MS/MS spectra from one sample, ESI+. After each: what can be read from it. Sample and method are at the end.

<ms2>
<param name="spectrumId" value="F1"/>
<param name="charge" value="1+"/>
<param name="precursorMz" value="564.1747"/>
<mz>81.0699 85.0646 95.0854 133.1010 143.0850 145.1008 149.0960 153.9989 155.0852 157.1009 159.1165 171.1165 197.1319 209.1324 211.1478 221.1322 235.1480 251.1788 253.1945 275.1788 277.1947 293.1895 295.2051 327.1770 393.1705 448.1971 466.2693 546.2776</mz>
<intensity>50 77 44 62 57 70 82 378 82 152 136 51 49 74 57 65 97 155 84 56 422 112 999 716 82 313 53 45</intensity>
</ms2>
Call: By mass alone: 159.1165 C12H15+, 157.1009 C12H13+, 155.0852 C12H11+, 149.0960 C10H13O+, 145.1008 C11H13+, 143.0850 C11H11+, 133.1010 C10H13+, 85.0646 C5H9O+. Eluted at 618 s.

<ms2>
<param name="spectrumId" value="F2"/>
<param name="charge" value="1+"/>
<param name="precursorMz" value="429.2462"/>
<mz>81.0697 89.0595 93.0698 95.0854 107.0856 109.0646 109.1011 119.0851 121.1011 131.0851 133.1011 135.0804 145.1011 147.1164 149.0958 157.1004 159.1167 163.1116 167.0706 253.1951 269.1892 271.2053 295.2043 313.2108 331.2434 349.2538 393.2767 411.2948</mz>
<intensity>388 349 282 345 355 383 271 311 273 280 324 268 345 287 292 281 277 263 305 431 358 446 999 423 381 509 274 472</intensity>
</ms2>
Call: By mass alone: 145.1011 C11H13+, 133.1011 C10H13+, 119.0851 C9H11+, 109.0646 C7H9O+, 107.0856 C8H11+, 95.0854 C7H11+, 89.0595 C4H9O2+, 81.0697 C6H9+. Eluted at 617 s.

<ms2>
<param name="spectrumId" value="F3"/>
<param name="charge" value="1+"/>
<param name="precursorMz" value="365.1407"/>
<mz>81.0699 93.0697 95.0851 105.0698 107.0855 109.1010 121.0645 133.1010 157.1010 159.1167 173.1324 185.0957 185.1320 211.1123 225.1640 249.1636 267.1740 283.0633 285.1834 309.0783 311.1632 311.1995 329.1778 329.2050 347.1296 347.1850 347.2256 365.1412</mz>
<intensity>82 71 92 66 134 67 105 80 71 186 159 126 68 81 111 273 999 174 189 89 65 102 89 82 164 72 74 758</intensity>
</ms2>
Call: Precursor loses H2O to 347.1296, SO3 to 285.1834. Main product ions: 347.1296 C19H23O4S+, 285.1834 C19H25O2+, 283.0633 C13H15O5S+, 267.1740 C19H23O+, 173.1324 C13H17+, 159.1167 C12H15+. Ion formula probably C19H25O5S+. Eluted at 616 s.

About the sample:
Source: Homo sapiens
Material: meconium
Method: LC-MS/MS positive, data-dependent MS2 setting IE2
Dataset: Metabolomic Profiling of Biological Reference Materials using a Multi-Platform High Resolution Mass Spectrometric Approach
Tags: Metabolomics, Biofluid
